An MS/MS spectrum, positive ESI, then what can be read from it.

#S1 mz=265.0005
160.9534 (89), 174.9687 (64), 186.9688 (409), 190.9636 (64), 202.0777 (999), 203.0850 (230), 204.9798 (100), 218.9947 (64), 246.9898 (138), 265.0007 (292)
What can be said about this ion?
Likely metal adduct ion. It comes off at 0.9 min.

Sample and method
Listed for the study as a whole: Synechococcus, environmental samples
Acquired on: Orbitrap Exploris 480
Preparation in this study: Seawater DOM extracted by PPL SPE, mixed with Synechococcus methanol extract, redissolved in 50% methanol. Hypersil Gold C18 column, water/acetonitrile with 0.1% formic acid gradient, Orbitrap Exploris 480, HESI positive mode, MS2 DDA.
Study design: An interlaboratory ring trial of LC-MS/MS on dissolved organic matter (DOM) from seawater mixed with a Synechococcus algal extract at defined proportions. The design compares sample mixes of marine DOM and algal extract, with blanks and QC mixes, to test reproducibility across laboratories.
Material: DOM extract with medium algal extract (15 ug)
Method: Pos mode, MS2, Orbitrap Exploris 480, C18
Study: DOM Interlab Ring Trial LCMS - Lab 26
Tags: LCMS, DOM, Algal, Interlab
Repository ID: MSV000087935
